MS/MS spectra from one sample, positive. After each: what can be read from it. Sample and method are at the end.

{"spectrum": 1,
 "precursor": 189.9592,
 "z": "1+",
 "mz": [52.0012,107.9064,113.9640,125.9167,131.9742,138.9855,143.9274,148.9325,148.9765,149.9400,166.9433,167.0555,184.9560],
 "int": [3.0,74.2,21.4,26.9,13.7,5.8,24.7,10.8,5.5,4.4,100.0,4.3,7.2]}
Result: Reads as inorganic or metal-containing ion. Retention time: 0.5 min.

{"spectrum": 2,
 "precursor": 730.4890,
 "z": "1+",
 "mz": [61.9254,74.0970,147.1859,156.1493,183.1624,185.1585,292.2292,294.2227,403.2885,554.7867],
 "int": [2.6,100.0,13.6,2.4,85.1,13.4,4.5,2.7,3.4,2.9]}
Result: Small ions: 74.0970 C4H12N+. Formula candidates: C42H68NO9+ (score 0.58, explains 61%). Top candidate: [M+H]+ of C42H67NO9. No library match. Retention time: 0.4 min.

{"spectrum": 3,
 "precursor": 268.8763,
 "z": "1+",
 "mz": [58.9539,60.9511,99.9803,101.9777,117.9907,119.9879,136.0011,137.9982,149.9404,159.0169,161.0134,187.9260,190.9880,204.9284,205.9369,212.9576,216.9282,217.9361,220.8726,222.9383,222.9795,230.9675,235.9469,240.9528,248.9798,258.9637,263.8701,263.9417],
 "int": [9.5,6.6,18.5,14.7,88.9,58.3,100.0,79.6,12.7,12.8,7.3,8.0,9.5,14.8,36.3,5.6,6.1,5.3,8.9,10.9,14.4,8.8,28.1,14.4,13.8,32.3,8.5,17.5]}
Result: Reads as inorganic or metal-containing ion. Retention time: 0.5 min.

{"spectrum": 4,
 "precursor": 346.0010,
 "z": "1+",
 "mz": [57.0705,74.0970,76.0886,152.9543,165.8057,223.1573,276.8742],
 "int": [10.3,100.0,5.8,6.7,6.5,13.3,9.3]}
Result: Reads as inorganic or metal-containing ion. A better scan would help confirm this. Retention time: 0.4 min.

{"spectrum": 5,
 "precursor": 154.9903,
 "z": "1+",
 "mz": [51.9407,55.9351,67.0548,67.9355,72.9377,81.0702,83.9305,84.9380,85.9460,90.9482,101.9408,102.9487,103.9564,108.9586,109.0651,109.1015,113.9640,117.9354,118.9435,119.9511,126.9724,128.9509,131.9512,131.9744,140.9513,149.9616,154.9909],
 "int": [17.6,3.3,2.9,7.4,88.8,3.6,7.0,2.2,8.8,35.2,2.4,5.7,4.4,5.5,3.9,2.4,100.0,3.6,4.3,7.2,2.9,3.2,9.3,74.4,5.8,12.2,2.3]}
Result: Reads as inorganic or metal-containing ion. Retention time: 0.4 min.

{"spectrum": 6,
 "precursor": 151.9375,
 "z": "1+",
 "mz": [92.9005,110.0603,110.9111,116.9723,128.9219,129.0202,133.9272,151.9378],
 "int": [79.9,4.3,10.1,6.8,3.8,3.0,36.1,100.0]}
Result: Reads as inorganic or metal-containing ion. Retention time: 0.4 min.

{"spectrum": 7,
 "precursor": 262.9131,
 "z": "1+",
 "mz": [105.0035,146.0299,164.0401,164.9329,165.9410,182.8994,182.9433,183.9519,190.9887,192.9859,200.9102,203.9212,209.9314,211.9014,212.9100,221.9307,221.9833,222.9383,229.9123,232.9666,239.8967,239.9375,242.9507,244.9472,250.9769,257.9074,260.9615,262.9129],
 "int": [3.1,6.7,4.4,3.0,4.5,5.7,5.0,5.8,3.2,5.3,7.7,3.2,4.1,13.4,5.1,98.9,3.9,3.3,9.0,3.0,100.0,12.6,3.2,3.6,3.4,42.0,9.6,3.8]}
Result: Reads as inorganic or metal-containing ion. Retention time: 0.5 min.

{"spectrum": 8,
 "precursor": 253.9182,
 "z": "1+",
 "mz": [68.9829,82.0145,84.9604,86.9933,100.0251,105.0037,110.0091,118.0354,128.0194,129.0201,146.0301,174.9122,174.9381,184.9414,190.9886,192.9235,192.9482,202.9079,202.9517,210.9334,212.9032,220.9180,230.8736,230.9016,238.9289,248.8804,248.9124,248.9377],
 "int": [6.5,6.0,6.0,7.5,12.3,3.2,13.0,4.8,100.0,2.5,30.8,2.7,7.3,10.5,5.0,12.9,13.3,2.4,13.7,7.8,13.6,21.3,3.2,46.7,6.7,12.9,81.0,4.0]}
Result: Reads as inorganic or metal-containing ion. Retention time: 0.5 min.

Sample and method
Source given for the study: environmental samples
Acquired on: Q Exactive
Sample metadata: method: LC-MS/MS positive mode, Q Exactive; material: seawater dissolved organic matter (PPL extract); setting: shipboard incubation experiment
Project: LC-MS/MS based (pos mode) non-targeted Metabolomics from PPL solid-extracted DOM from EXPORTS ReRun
